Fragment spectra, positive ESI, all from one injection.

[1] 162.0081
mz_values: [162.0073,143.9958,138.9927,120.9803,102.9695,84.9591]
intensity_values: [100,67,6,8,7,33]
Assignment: Likely inorganic or metal-containing ion. Retention 1.9 min.

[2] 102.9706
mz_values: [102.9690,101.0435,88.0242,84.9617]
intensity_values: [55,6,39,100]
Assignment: Likely inorganic or metal-containing ion. This scan alone may not settle the call. Retention 2.0 min.

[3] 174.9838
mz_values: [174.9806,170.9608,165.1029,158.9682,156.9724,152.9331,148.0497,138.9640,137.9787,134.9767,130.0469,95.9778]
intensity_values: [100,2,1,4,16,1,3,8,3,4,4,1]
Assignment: Likely inorganic or metal-containing ion. This scan alone may not settle the call. Retention 2.2 min.

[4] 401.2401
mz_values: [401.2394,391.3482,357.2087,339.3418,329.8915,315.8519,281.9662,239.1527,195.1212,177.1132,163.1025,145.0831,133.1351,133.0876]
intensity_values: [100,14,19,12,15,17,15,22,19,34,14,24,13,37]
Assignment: Composition C17H37O10+; not identified further. This scan alone may not settle the call. Much of the strong signal is not assigned to this ion. Retention 2.4 min.

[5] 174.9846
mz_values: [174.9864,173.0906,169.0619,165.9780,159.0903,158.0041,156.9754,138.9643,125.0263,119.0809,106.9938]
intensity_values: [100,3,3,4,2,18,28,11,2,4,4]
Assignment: Likely inorganic or metal-containing ion. Retention 2.4 min.

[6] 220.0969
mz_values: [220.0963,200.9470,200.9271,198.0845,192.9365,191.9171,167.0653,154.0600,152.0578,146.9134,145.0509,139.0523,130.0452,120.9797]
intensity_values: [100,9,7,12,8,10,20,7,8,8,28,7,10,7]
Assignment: Tentative composition C12H14NO3+. This scan alone may not settle the call. Retention 2.4 min.

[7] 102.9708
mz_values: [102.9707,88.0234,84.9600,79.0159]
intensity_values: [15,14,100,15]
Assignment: Likely inorganic or metal-containing ion. This scan alone may not settle the call. Retention 2.4 min.

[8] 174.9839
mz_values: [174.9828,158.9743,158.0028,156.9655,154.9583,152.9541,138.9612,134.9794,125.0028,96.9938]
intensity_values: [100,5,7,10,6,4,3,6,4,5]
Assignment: Likely inorganic or metal-containing ion. This scan alone may not settle the call. Retention 2.4 min.

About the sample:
Sample origin: Homo sapiens
Acquired on: maXis
Preparation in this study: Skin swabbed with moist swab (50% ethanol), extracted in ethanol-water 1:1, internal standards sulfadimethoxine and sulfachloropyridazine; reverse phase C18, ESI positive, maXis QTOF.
Clinical group: healthy
Method: C18 reverse phase, ESI positive, maXis
Extract: ethanol-water 1:1
Material: facial skin swab
Dataset: Shiseido skin samples
Repository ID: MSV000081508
